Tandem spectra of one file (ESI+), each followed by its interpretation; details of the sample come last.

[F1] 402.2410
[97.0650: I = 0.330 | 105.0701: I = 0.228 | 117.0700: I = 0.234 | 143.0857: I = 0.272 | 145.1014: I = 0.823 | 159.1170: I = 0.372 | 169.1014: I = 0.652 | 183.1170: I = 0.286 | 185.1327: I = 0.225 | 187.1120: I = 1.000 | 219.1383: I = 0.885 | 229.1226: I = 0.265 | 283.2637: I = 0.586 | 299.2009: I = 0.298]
Best ion formula, uncertain: C21H37ClNO4+. (p = 0.66). tR 10.1 min.
Fragment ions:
- 97.0650 C6H9O+
- 105.0701 C8H9+
- 117.0700 C9H9+
- 143.0857 C11H11+
- 145.1014 C11H13+
- 159.1170 C12H15+
- 169.1014 C13H13+
- 183.1170 C14H15+
- 185.1327 C14H17+
- 187.1120 C13H15O+
- 219.1383 C14H19O2+
- 283.2637 C18H35O2+

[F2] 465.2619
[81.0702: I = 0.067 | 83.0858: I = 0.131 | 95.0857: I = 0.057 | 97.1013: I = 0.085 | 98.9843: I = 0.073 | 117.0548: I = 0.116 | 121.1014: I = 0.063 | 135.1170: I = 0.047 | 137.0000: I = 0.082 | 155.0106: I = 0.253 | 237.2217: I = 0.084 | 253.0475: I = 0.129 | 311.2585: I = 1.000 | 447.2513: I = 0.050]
Best ion formula, uncertain: C22H42O8P+. (p = 0.81). tR 10.2 min.
Fragment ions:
- 81.0702 C6H9+
- 83.0858 C6H11+
- 95.0857 C7H11+
- 97.1013 C7H13+
- 98.9843 H4O4P+
- 117.0548 C5H9O3+
- 121.1014 C9H13+
- 135.1170 C10H15+
- 137.0000 C3H6O4P+
- 155.0106 C3H8O5P+
- 237.2217 C16H29O+
- 253.0475 C8H14O7P+
- 311.2585 C19H35O3+
- 447.2513 C22H40O7P+ (loss of H2O)

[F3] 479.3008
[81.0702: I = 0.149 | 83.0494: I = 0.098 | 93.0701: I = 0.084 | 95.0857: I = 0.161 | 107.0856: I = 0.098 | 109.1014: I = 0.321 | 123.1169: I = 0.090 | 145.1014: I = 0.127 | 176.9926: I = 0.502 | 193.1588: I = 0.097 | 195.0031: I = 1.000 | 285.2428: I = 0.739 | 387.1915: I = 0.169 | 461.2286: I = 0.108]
Composition C27H43O7+; not identified further. tR 10.2 min.

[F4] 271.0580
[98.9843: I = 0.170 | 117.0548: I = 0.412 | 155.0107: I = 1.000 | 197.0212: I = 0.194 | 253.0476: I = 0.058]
Candidate ion formulas, none certain: C8H16O8P+ 0.79; C13H12NaO5+ 0.17. If right, neutral C8H15O8P, [M+H]+. If C8H16O8P+: assigned ions: 253.0476 C8H14O7P+, 197.0212 C5H10O6P+, 155.0107 C3H8O5P+, 117.0548 C5H9O3+, 98.9843 H4O4P+. tR 10.2 min.

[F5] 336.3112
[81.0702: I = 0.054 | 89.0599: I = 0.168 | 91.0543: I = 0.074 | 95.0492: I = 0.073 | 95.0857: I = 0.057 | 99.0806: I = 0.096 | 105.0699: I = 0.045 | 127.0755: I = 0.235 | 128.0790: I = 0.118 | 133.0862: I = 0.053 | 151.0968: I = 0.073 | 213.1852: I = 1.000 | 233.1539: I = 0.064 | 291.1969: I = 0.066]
Best ion formula, uncertain: C18H42NO4+. Much of the strong signal is not assigned to this ion. tR 10.2 min.

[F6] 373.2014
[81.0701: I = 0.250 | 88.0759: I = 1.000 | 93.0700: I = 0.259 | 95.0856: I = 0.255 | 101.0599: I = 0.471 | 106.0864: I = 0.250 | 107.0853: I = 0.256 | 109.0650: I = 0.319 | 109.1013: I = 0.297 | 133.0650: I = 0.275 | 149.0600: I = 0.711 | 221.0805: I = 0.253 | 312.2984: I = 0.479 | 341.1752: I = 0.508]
Ion C22H29O5+, likely [M+H]+ of C22H28O5; structure open. (p = 0.77). tR 10.2 min.
Fragment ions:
- 81.0701 C6H9+
- 93.0700 C7H9+
- 95.0856 C7H11+
- 101.0599 C5H9O2+
- 107.0853 C8H11+
- 109.0650 C7H9O+
- 109.1013 C8H13+
- 133.0650 C9H9O+
- 149.0600 C9H9O2+
- 221.0805 C12H13O4+
- 341.1752 C21H25O4+ (loss of CH4O)

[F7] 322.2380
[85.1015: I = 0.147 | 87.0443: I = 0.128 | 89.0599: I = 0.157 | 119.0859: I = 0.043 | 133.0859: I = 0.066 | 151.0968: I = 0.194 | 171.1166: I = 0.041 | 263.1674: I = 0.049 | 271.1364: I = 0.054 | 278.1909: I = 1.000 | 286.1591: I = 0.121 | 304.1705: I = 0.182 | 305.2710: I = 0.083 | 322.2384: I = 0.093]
Ion C19H32NO3+, likely [M+NH4]+ of C19H28O3; structure open. Much of the strong signal is not assigned to this ion. tR 10.2 min.

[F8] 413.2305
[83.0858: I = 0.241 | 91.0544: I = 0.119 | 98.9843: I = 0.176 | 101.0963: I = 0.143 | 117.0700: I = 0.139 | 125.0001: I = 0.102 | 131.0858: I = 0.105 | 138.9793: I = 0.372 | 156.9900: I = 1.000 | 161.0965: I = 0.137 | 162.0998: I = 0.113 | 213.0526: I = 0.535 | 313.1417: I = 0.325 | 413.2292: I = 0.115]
Best ion formula, uncertain: C18H38O8P+. (p = 0.53). tR 10.3 min.
Fragment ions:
- 83.0858 C6H11+
- 91.0544 C7H7+
- 98.9843 H4O4P+
- 101.0963 C6H13O+
- 117.0700 C9H9+
- 125.0001 C2H6O4P+
- 131.0858 C10H11+
- 138.9793 C2H4O5P+
- 156.9900 C2H6O6P+
- 161.0965 C11H13O+
- 213.0526 C6H14O6P+
- 313.1417 C12H26O7P+
- 413.2292 C18H38O8P+ (precursor)

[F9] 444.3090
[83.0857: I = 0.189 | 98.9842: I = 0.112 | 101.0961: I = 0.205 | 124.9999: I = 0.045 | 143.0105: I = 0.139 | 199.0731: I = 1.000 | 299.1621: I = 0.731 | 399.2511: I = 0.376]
Ion C20H47NO7P+, likely [M+NH4]+ of C20H43O7P; structure open. (p = 0.85). tR 10.3 min.
Fragment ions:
- 83.0857 C6H11+
- 98.9842 H4O4P+
- 101.0961 C6H13O+
- 124.9999 C2H6O4P+
- 143.0105 C2H8O5P+
- 199.0731 C6H16O5P+
- 299.1621 C12H28O6P+
- 399.2511 C18H40O7P+ (loss of C2H7N)
Structure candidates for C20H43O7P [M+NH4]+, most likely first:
- CCCCCCOCCOP(=O)(OCCOCCCC)OCCOCCCC (in silico) (0.10)
- something else (0.90)

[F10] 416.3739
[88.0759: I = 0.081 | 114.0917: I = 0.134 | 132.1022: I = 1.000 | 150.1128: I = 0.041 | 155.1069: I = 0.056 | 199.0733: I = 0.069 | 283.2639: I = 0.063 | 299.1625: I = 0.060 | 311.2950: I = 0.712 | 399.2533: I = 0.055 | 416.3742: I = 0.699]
Tentatively CCCCCCCCCCCCCCCCCC(=O)OCCN(CCO)CCO or a related isomer (C24H49NO4, [M+H]+). Likely class: Fatty Acyls. (p = 0.62). tR 10.3 min.
Fragment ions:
- 88.0759 C4H10NO+
- 114.0917 C6H12NO+
- 132.1022 C6H14NO2+
- 150.1128 C6H16NO3+
- 155.1069 C9H15O2+
- 283.2639 C18H35O2+
- 311.2950 C20H39O2+
- 416.3742 C24H50NO4+ (precursor)
Structure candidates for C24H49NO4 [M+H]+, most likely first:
- CCCCCCCCCCCCCCCCCC(=O)OCCN(CCO)CCO (0.62)
- something else (0.38)

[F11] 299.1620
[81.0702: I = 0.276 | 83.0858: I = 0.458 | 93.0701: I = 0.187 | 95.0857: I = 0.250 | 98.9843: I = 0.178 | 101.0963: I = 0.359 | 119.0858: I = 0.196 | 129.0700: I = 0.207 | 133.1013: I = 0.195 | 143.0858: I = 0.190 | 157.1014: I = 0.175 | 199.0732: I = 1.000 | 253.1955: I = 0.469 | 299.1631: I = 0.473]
[M+H]+ of C12H27O6P; probably Bis(2-butoxyethyl) hydrogen phosphate, CCCCOCCOP(=O)(O)OCCOCCCC or a near isomer. Likely class: Organic phosphoric acids and derivatives. (p = 0.80). tR 10.3 min.
Fragment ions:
- 81.0702 C6H9+
- 83.0858 C6H11+
- 93.0701 C7H9+
- 95.0857 C7H11+
- 98.9843 H4O4P+
- 101.0963 C6H13O+
- 119.0858 C9H11+
- 129.0700 C10H9+
- 133.1013 C10H13+
- 143.0858 C11H11+
- 157.1014 C12H13+
- 199.0732 C6H16O5P+
- 299.1631 C12H28O6P+ (precursor)
Structure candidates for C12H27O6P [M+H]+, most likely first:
- Bis(2-butoxyethyl) hydrogen phosphate, CCCCOCCOP(=O)(O)OCCOCCCC (0.30)
- something else (0.70)

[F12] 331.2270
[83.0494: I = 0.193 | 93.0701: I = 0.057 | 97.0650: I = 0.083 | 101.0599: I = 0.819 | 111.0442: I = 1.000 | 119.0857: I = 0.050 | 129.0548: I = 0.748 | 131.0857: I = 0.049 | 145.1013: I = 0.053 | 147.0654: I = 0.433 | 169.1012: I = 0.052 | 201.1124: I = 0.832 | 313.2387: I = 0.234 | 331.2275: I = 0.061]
Composition C21H31O3+; not identified further. A better scan would help confirm this. (p = 0.98). tR 10.3 min.
Fragment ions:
- 83.0494 C5H7O+
- 93.0701 C7H9+
- 97.0650 C6H9O+
- 101.0599 C5H9O2+
- 111.0442 C6H7O2+
- 119.0857 C9H11+
- 129.0548 C6H9O3+
- 131.0857 C10H11+
- 145.1013 C11H13+
- 169.1012 C13H13+
- 331.2275 C21H31O3+ (precursor)

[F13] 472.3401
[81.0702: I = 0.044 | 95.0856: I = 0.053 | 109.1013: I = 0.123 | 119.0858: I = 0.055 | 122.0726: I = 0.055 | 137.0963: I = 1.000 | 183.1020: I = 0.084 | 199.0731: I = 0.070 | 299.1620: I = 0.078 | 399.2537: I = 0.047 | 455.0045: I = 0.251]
Best ion formula, uncertain: C27H47NNaO4+. This ion alone may not settle the call. (p = 0.87). tR 10.3 min.
Fragment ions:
- 81.0702 C6H9+
- 95.0856 C7H11+
- 109.1013 C8H13+
- 119.0858 C9H11+
- 137.0963 C9H13O+
- 183.1020 C10H15O3+
- 199.0731 C11H12NaO2+
- 299.1620 C17H24NaO3+

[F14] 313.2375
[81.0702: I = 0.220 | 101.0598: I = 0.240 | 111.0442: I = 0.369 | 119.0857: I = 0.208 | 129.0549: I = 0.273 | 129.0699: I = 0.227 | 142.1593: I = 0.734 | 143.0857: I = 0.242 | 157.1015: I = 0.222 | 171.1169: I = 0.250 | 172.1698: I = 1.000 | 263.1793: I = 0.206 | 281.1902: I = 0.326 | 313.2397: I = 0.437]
Composition C18H33O4+; not identified further. A better scan would help confirm this. (p = 0.98). tR 10.3 min.
Fragment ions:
- 81.0702 C6H9+
- 101.0598 C5H9O2+
- 111.0442 C6H7O2+
- 119.0857 C9H11+
- 129.0549 C6H9O3+
- 129.0699 C10H9+
- 143.0857 C11H11+
- 157.1015 C12H13+
- 171.1169 C13H15+
- 313.2397 C18H33O4+ (precursor)

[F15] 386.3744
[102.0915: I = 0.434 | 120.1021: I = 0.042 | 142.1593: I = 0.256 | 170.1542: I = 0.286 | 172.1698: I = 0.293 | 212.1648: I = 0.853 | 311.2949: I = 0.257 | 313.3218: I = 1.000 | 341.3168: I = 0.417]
Best ion formula, uncertain: C22H48N3O2+. A better scan would help confirm this. (p = 0.84). tR 10.3 min.
Fragment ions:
- 102.0915 C5H12NO+
- 120.1021 C5H14NO2+
- 142.1593 C9H20N+
- 170.1542 C10H20NO+
- 172.1698 C10H22NO+
- 212.1648 C12H22NO2+
- 311.2949 C20H39O2+ (loss of C2H9N3)
- 313.3218 C19H41N2O+ (loss of C3H7NO)
- 341.3168 C20H41N2O2+ (loss of C2H7N)

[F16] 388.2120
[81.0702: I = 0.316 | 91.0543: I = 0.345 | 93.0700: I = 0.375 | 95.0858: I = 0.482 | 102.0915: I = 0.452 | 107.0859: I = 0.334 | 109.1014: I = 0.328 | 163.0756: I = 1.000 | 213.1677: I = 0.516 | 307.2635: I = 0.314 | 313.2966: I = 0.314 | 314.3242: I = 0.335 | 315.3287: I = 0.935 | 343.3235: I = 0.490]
Composition C22H30NO5+; not identified further. A better scan would help confirm this. (p = 0.94). tR 10.4 min.
Fragment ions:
- 81.0702 C6H9+
- 91.0543 C7H7+
- 93.0700 C7H9+
- 95.0858 C7H11+
- 107.0859 C8H11+
- 109.1014 C8H13+
- 163.0756 C10H11O2+

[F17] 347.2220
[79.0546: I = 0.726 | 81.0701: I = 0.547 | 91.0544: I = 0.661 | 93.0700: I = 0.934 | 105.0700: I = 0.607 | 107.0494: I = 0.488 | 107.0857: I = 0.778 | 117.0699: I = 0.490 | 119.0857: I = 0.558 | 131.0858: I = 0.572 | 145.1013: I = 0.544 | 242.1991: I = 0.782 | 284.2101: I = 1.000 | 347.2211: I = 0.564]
Ion C21H31O4+, likely [M+H]+ of C21H30O4; structure open. (p = 0.86). tR 10.4 min.
Fragment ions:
- 79.0546 C6H7+
- 81.0701 C6H9+
- 91.0544 C7H7+
- 93.0700 C7H9+
- 105.0700 C8H9+
- 107.0494 C7H7O+
- 107.0857 C8H11+
- 117.0699 C9H9+
- 119.0857 C9H11+
- 131.0858 C10H11+
- 145.1013 C11H13+
- 347.2211 C21H31O4+ (precursor)

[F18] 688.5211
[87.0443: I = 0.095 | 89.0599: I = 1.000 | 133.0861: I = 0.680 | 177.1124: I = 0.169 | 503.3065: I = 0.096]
Ion C34H74NO12+, likely [M+NH4]+ of C34H70O12; structure open. Likely class: Organooxygen compounds. (p = 0.89). tR 10.4 min.
Fragment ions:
- 87.0443 C4H7O2+
- 89.0599 C4H9O2+
- 133.0861 C6H13O3+
- 177.1124 C8H17O4+
- 503.3065 C22H47O12+
Structure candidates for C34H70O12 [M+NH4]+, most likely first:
- CCCCCCCCCCCCOCCOCCOCCOCCOCCOCCOCCOCCOCCOCCOCCO (0.36)
- CCCCCCCCCCC(C)OCCOCCOCCOCCOCCOCCOCCOCCOCCOCCOCCO (in silico) (0.04)
- something else (0.60)

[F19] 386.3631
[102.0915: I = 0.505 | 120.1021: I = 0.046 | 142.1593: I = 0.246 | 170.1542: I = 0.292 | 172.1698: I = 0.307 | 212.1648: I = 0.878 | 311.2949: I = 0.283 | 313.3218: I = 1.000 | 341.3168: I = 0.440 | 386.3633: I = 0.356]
Composition C23H48NO3+; not identified further. (p = 0.97). tR 10.4 min.
Fragment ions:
- 102.0915 C5H12NO+
- 120.1021 C5H14NO2+
- 142.1593 C9H20N+
- 170.1542 C10H20NO+
- 172.1698 C10H22NO+
- 212.1648 C12H22NO2+
- 311.2949 C20H39O2+ (loss of C3H9NO)
- 386.3633 C23H48NO3+ (precursor)
Structure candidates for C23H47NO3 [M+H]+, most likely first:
- 2-[2-hydroxyethyl(methyl)amino]ethyl octadecanoate, CCCCCCCCCCCCCCCCCC(=O)OCCN(C)CCO (0.11)
- something else (0.89)

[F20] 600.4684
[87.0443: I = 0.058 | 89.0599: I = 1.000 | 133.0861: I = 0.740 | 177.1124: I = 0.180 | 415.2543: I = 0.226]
[M+NH4]+ of C30H62O10; probably Polidocanol, CCCCCCCCCCCCOCCOCCOCCOCCOCCOCCOCCOCCOCCO or a near isomer. Likely class: Organooxygen compounds. (p = 0.86). tR 10.4 min.
Fragment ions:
- 87.0443 C4H7O2+
- 89.0599 C4H9O2+
- 133.0861 C6H13O3+
- 177.1124 C8H17O4+
- 415.2543 C18H39O10+
Structure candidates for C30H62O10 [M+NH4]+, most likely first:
- Polidocanol, CCCCCCCCCCCCOCCOCCOCCOCCOCCOCCOCCOCCOCCO (0.86)
- something else (0.14)

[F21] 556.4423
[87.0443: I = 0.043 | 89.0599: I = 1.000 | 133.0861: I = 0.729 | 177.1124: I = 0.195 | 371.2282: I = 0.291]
[M+NH4]+ of C28H58O9; probably Octaethylene glycol monododecyl ether, CCCCCCCCCCCCOCCOCCOCCOCCOCCOCCOCCOCCO or a near isomer. Likely class: Organooxygen compounds. (p = 0.75). tR 10.4 min.
Fragment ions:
- 87.0443 C4H7O2+
- 89.0599 C4H9O2+
- 133.0861 C6H13O3+
- 177.1124 C8H17O4+
- 371.2282 C16H35O9+
Structure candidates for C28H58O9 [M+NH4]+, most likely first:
- Octaethylene glycol monododecyl ether, CCCCCCCCCCCCOCCOCCOCCOCCOCCOCCOCCOCCO (0.75)
- something else (0.25)

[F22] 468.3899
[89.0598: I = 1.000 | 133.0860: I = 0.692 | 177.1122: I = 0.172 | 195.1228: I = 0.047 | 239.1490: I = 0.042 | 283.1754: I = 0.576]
Ion C24H54NO7+, likely [M+NH4]+ of C24H50O7; structure open. Likely class: Organooxygen compounds. (p = 0.84). tR 10.5 min.
Fragment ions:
- 195.1228 C8H19O5+
- 239.1490 C10H23O6+
- 283.1754 C12H27O7+
Structure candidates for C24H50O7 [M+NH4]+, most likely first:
- Hexaethylene glycol monododecyl ether, CCCCCCCCCCCCOCCOCCOCCOCCOCCOCCO (0.29)
- CCCCCCCCCCC(C)OCCOCCOCCOCCOCCOCCO (in silico) (0.05)
- something else (0.66)

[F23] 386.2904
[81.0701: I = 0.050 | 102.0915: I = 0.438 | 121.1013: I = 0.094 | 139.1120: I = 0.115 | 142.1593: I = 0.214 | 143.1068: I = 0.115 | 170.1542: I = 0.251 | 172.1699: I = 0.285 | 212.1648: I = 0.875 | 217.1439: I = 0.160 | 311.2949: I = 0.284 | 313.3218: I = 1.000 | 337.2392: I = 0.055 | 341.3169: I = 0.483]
Best ion formula, uncertain: C21H40NO5+. A better scan would help confirm this. (p = 0.80). tR 10.5 min.
Fragment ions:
- 81.0701 C6H9+
- 121.1013 C9H13+
- 139.1120 C9H15O+
- 143.1068 C8H15O2+
- 170.1542 C10H20NO+
- 172.1699 C10H22NO+
- 212.1648 C12H22NO2+
- 217.1439 C11H21O4+
- 311.2949 C20H39O2+ (loss of CHNO3)

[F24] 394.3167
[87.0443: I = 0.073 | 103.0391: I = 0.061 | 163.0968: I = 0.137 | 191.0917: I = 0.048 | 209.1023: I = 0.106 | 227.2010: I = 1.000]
Composition C20H44NO6+; not identified further. A better scan would help confirm this. Much of the strong signal is not assigned to this ion. tR 10.5 min.

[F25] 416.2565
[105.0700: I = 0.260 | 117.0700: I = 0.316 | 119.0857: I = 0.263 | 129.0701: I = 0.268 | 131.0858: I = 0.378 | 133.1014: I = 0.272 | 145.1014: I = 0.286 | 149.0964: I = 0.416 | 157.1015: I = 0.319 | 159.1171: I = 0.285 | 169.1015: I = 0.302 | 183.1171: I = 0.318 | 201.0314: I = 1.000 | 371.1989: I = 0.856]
Candidate ion formulas, none certain: C21H39NO5P+ 0.30. Mass differences fit C2H7N to 371.1989. By mass alone: 169.1015 C13H13+, 159.1171 C12H15+, 157.1015 C12H13+, 149.0964 C10H13O+, 145.1014 C11H13+, 133.1014 C10H13+, 131.0858 C10H11+, 129.0701 C10H9+, 119.0857 C9H11+, 117.0700 C9H9+, 105.0700 C8H9+. tR 10.5 min.

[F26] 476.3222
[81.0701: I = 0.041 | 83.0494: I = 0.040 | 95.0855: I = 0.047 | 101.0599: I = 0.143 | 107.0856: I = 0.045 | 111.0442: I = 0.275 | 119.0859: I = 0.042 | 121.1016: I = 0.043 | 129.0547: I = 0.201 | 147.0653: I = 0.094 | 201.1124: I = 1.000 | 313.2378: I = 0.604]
Tentatively 6-[12-(5-carboxypentanoyloxy)dodecoxy]-6-oxohexanoic acid, O=C(O)CCCCC(=O)OCCCCCCCCCCCCOC(=O)CCCCC(=O)O or a related isomer (C24H42O8, [M+NH4]+). (p = 0.52). tR 10.5 min.
Fragment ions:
- 81.0701 C6H9+
- 83.0494 C5H7O+
- 95.0855 C7H11+
- 101.0599 C5H9O2+
- 107.0856 C8H11+
- 111.0442 C6H7O2+
- 119.0859 C9H11+
- 121.1016 C9H13+
- 129.0547 C6H9O3+
- 147.0653 C6H11O4+
- 201.1124 C10H17O4+
- 313.2378 C18H33O4+

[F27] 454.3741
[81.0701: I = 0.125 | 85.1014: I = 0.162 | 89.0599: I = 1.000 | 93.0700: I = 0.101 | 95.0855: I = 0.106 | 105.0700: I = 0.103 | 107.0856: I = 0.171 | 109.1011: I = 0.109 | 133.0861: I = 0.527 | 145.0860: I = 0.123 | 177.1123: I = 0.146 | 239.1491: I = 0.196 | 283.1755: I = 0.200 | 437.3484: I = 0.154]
Best ion formula, uncertain: C23H52NO7+. (p = 0.57). tR 10.5 min.
Fragment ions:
- 81.0701 C6H9+
- 85.1014 C6H13+
- 89.0599 C4H9O2+
- 93.0700 C7H9+
- 95.0855 C7H11+
- 105.0700 C8H9+
- 107.0856 C8H11+
- 109.1011 C8H13+
- 133.0861 C6H13O3+
- 145.0860 C7H13O3+
- 177.1123 C8H17O4+
- 239.1491 C10H23O6+
- 283.1755 C12H27O7+
- 437.3484 C23H49O7+ (loss of NH3)

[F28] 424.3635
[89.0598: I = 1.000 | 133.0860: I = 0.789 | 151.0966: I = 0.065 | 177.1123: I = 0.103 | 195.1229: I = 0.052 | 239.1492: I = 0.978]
[M+NH4]+ of C22H46O6; probably Laureth-5, CCCCCCCCCCCCOCCOCCOCCOCCOCCO or a near isomer. Likely class: Organooxygen compounds. (p = 0.78). tR 10.5 min.
Fragment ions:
- 151.0966 C6H15O4+
- 195.1229 C8H19O5+
- 239.1492 C10H23O6+
Structure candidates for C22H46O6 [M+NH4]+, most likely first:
- Laureth-5, CCCCCCCCCCCCOCCOCCOCCOCCOCCO (0.49)
- CCCCCCCCCCC(C)OCCOCCOCCOCCOCCO (0.17)
- CCCCCCCCCC(CC)OCCOCCOCCOCCOCCO (0.09)
- CCCCCCCC(CCCC)OCCOCCOCCOCCOCCO (0.04)
- something else (0.21)

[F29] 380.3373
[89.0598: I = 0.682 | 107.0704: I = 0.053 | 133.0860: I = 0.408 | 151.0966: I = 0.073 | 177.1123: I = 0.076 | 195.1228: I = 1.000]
Tentatively 3,6,9,12-Tetraoxatetracosan-1-ol, CCCCCCCCCCCCOCCOCCOCCOCCO or a related isomer (C20H42O5, [M+NH4]+). Likely class: Organooxygen compounds. (p = 0.69). tR 10.5 min.
Fragment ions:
- 107.0704 C4H11O3+
- 151.0966 C6H15O4+
- 195.1228 C8H19O5+
Structure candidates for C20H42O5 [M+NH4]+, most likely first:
- 3,6,9,12-Tetraoxatetracosan-1-ol, CCCCCCCCCCCCOCCOCCOCCOCCO (0.69)
- 2-[2-[2-(2-dodecan-2-yloxyethoxy)ethoxy]ethoxy]ethanol, CCCCCCCCCCC(C)OCCOCCOCCOCCO (0.09)
- 2-[2-[2-(2-dodecan-3-yloxyethoxy)ethoxy]ethoxy]ethanol, CCCCCCCCCC(CC)OCCOCCOCCOCCO (0.06)
- something else (0.16)

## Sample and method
Source given for the study: Ocean Environmental Samples
Mass spectrometer: Q Exactive
Method: Q Exactive
Dataset: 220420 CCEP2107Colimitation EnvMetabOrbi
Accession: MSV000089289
